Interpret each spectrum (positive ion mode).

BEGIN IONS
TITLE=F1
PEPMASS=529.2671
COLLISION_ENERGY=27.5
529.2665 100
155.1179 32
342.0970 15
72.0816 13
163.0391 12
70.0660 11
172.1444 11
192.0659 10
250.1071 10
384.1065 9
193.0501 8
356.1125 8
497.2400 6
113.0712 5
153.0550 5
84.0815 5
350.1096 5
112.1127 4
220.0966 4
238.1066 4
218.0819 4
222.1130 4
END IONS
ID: Low-mass fragments fit 172.1444 C8H18N3O+, 155.1179 C8H15N2O+, 153.0550 C8H9O3+, 113.0712 C5H9N2O+, 112.1127 C7H14N+.

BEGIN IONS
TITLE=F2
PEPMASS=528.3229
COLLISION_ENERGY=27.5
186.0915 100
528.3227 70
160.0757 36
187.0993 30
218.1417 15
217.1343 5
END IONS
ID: Ranked ion formulas (unconfirmed): C33H42N3O3+ (score 0.16, explains 100%).

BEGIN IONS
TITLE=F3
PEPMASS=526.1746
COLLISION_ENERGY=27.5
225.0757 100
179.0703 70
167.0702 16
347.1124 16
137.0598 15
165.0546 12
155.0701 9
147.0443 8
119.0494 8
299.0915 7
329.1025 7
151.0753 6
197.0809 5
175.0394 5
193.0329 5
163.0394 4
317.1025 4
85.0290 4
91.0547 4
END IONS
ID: Ranked ion formulas (unconfirmed): C24H32NO10S+ (score 0.31, explains 97%).

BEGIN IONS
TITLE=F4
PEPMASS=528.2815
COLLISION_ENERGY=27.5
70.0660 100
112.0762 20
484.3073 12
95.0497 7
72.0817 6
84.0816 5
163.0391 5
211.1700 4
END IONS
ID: Low-mass fragments fit 112.0762 C6H10NO+, 95.0497 C6H7O+.

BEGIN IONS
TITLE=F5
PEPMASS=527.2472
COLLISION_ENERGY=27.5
527.2469 100 C24H40NaO11+ (precursor)
289.0531 24 C9H14NaO9+
287.0379 10 C9H12NaO9+
245.0638 5 C8H14NaO7+
279.1946 5 C15H28NaO3+
483.2592 4
203.0531 3 C6H12NaO6+
243.0480 2 C8H12NaO7+
163.0388 1 C9H7O3+
END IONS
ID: Ion C24H40NaO11+, likely [M+Na]+ of C24H40O11; structure open. Confidence 0.87.

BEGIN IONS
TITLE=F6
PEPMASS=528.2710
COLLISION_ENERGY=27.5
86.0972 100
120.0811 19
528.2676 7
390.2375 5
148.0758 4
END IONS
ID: Low-mass fragments fit 120.0811 C8H10N+, 86.0972 C5H12N+. Often a marker: 120.0811 (phenylalanine immonium), 86.0972 (leucine or isoleucine immonium); isomers are possible. Ranked ion formulas (unconfirmed): C28H38N3O7+ (score 0.32, explains 80%).

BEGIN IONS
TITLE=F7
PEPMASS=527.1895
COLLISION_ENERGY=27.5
527.1884 100 C26H32NaO10+ (precursor)
167.0702 7 C9H11O3+
351.1232 4 C21H19O5+
467.1681 3 C24H28NaO8+ (loss of C2H4O2)
115.0393 3 C5H7O3+
291.1016 2 C19H15O3+
353.1387 2 C21H21O5+
84.0011 2
218.2508 2
76.9183 2
END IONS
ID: Tentative composition C26H32NaO10+. Confidence 0.83.

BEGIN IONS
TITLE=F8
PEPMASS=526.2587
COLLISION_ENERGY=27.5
76.0223 100 C2H6NS+
179.0486 100
162.0220 87 C5H8NO3S+
526.2582 84 C25H40N3O7S+ (precursor)
308.0909 40 C10H18N3O6S+
233.0592 32
397.2156 24 C20H33N2O4S+
219.1741 21 C15H23O+
116.0167 20 C4H6NOS+
144.0114 19 C5H6NO2S+
251.1459 19 C13H21N3S+•
95.0861 14 C7H11+
130.0502 9 C5H8NO3+
58.9959 9 C2H3S+
84.0451 8 C4H6NO+
201.1631 8
149.1327 5 C11H17+
187.0539 5
123.0805 5 C8H11O+
109.1013 5 C8H13+
451.2254 5 C23H35N2O5S+ (loss of C2H5NO2)
142.0323 5 C6H8NOS+
END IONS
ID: Ion C25H40N3O7S+, likely [M+H]+ of C25H39N3O7S; structure open. Class: Carboxylic acids and derivatives. Confidence 0.81.

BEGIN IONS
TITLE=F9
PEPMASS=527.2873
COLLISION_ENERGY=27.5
275.1390 100 C15H19N2O3+
527.2883 95 C28H39N4O6+ (precursor)
176.0707 71 C10H10NO2+
218.0811 13 C12H12NO3+
72.0817 8 C4H10N+
236.1285 7 C13H18NO3+
163.0392 6 C9H7O3+
70.0660 5 C4H8N+
293.1865 5 C16H25N2O3+
165.0552 4 C9H9O3+
123.0444 4 C7H7O2+
217.0980 4 C12H13N2O2+
END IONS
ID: Tentative composition C28H39N4O6+. The call may need more than this one scan. Confidence 0.61.

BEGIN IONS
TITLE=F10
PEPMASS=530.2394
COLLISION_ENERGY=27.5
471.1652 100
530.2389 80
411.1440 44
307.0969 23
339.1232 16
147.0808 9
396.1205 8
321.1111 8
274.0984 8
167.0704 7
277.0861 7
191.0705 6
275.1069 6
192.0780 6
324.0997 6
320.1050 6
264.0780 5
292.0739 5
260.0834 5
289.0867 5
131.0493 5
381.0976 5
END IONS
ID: Mass differences fit C3H9N to 471.1652. Ranked ion formulas (unconfirmed): C28H36NO9+ (score 0.78, explains 96%). Assuming C28H36NO9+: assigned ions: 471.1652 C25H27O9+, 411.1440 C23H23O7+, 339.1232 C20H19O5+, 307.0969 C19H15O4+, 289.0867 C19H13O3+, 277.0861 C18H13O3+, 275.1069 C19H15O2+, 191.0705 C11H11O3+, 167.0704 C9H11O3+, 147.0808 C10H11O+, 131.0493 C9H7O+.

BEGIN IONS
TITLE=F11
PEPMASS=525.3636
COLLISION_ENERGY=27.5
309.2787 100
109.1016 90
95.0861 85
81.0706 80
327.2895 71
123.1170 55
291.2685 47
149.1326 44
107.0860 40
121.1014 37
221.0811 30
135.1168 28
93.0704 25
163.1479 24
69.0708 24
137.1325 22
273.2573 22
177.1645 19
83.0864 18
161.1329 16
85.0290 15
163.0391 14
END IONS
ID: Low-mass fragments fit 163.1479 C12H19+, 161.1329 C12H17+, 149.1326 C11H17+, 137.1325 C10H17+, 135.1168 C10H15+, 123.1170 C9H15+, 121.1014 C9H13+, 109.1016 C8H13+, 107.0860 C8H11+, 95.0861 C7H11+, 93.0704 C7H9+, 85.0290 C4H5O2+, 81.0706 C6H9+.

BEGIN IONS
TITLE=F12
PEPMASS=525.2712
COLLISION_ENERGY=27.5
525.2748 100 C28H37N4O6+ (precursor)
70.0660 21 C4H8N+
72.0816 19 C4H10N+
310.1074 11 C18H16NO4+
398.2077 8 C22H28N3O4+
84.0814 7 C5H10N+
436.1848 6
270.1119 6 C14H14N4O2+•
437.1700 6 C24H25N2O6+ (loss of C4H12N2)
289.0526 5
409.1756 5 C23H25N2O5+
163.0389 4 C9H7O3+
508.2432 4
123.0443 3 C7H7O2+
352.1186 3 C20H18NO5+
381.1815 3 C22H25N2O4+
281.1049 3 C17H15NO3+•
367.1642 3
312.1227 3 C18H18NO4+
95.0858 2 C7H11+
107.0861 2 C8H11+
295.1092 1 C17H15N2O3+
END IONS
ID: Tentative composition C28H37N4O6+. Confidence 0.83.

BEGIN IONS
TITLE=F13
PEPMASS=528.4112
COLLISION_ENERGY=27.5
89.0604 100 C4H9O2+
511.3854 53 C26H55O9+ (loss of NH3)
133.0863 41 C6H13O3+
528.4168 36 C26H58NO9+ (precursor)
371.2276 26 C16H35O9+
71.0863 22 C5H11+
57.0709 21 C4H9+
85.1020 7 C6H13+
86.0974 5
143.8334 5
END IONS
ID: Tentatively CCCCCCCCCCOCCOCCOCCOCCOCCOCCOCCOCCO or a related isomer (C26H54O9, [M+NH4]+). Class: Organooxygen compounds. Confidence 0.57.
Structure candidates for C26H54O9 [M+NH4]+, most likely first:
  CCCCCCCCCCOCCOCCOCCOCCOCCOCCOCCOCCO 0.57
  CC(C)CCCCCCCOCCOCCOCCOCCOCCOCCOCCOCCO 0.04
  not listed 0.39

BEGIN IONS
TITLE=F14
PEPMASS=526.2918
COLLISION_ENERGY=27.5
100.1126 100 C6H14N+
526.2922 16 C29H40N3O6+ (precursor)
END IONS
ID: Tentative composition C29H40N3O6+. Confidence 0.65.

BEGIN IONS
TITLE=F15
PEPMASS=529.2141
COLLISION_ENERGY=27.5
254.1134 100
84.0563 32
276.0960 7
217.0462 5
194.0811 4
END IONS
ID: Ranked ion formulas (unconfirmed): C22H33N4O11+ (score 0.12, explains 96%).

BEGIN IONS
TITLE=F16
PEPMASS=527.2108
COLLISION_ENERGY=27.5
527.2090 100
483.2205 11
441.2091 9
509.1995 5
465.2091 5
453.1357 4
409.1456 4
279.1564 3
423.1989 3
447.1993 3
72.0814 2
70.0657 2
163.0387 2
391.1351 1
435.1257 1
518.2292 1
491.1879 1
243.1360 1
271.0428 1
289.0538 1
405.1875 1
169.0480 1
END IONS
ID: Mass differences fit CO2 to 483.2205. Low-mass fragments fit 72.0814 C4H10N+, 70.0657 C4H8N+. Often a marker: 70.0657 (proline immonium); isomers are possible.

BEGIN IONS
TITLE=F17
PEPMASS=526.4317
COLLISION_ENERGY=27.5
509.4049 100 C27H57O8+ (loss of NH3)
89.0603 96
57.0708 57 C4H9+
71.0864 52 C5H11+
526.4317 48 C27H60NO8+ (precursor)
133.0860 39
85.1019 32 C6H13+
327.2013 20 C14H31O8+
177.1120 11
69.0706 7 C5H9+
315.2903 6
271.2635 5 C17H35O2+
73.0653 5 C4H9O+
END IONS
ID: Ion C27H60NO8+, likely [M+NH4]+ of C27H56O8; structure open. Class: Organooxygen compounds. Confidence 0.87.
Structure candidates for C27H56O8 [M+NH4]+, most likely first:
  CCCCCCCCCCCCCOCCOCCOCCOCCOCCOCCOCCO 0.51
  CC(C)CCCCCCCCCCOCCOCCOCCOCCOCCOCCOCCO 0.10
  not listed 0.39

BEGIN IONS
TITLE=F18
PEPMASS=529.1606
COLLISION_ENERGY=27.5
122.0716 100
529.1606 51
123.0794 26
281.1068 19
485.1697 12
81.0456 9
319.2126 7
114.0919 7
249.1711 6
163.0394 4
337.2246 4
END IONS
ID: Low-mass fragments fit 122.0716 C6H8N3+, 114.0919 C6H12NO+.

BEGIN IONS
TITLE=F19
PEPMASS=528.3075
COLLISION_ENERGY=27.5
100.1127 100 C6H14N+
528.3088 13 C30H38N7O2+ (precursor)
404.2546 6
END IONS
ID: Ion C30H38N7O2+, likely [M+H]+ of C30H37N7O2; structure open. Confidence 0.71.
Structure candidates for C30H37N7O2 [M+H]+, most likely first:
  C=CC(=O)Nc1cc(Nc2nccc(-c3cn(C)c4ccccc34)n2)c(OC)cc1N(C)CCN(CC)CC 0.25
  C=CC(=O)Nc1cc(Nc2nccc(-c3cn(C)c4ccccc34)n2)c(OC)cc1N(C)CCN(C)CCC 0.06
  C=CC(=O)Nc1cc(Nc2nccc(-c3cn(C)c4ccccc34)n2)c(OC)cc1N(C)CCN(C)C(C)C 0.05
  not listed 0.64

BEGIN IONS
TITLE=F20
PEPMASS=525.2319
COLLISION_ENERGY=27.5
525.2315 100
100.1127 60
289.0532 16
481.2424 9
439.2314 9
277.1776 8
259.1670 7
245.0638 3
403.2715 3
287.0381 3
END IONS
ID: Tentative composition C24H38NaO11+. The call may need more than this one scan.

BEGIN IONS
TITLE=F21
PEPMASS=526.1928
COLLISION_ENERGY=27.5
225.0758 100 C11H13O5+
179.0703 62 C10H11O3+
167.0703 31 C9H11O3+
93.0704 27 C7H9+
347.1126 24 C18H19O7+
85.0291 17 C4H5O2+
137.0599 14 C8H9O2+
121.1016 13 C9H13+
299.0905 12
155.0702 12 C8H11O3+
167.1066 12 C10H15O2+
165.0548 11 C9H9O3+
329.1019 10 C18H17O6+
119.0493 8 C8H7O+
317.1020 8 C17H17O6+
175.0390 7 C10H7O3+
149.0962 7 C10H13O+
163.0387 7 C9H7O3+
147.0441 7 C9H7O2+
311.0927 6
197.0808 6 C10H13O4+
265.0490 6 C16H9O4+
END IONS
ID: Ion C24H32NO12+, likely [M+NH4]+ of C24H28O12; structure open. Confidence 0.78.

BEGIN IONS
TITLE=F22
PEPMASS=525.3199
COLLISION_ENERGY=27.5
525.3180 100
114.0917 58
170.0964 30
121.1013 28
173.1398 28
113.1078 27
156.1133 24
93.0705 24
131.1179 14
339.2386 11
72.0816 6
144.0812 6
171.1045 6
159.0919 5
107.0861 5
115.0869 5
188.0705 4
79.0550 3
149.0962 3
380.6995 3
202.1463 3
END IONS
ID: Low-mass fragments fit 173.1398 C7H17N4O+, 170.0964 C12H12N+, 159.0919 C10H11N2+, 156.1133 C7H14N3O+, 149.0962 C10H13O+, 144.0812 C10H10N+, 131.1179 C6H15N2O+, 121.1013 C9H13+, 115.0869 C5H11N2O+, 114.0917 C6H12NO+, 113.1078 C6H13N2+, 107.0861 C8H11+, 93.0705 C7H9+.

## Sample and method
Source given for the study: Selaginella moellendorffii
Instrument: Q Exactive
Title: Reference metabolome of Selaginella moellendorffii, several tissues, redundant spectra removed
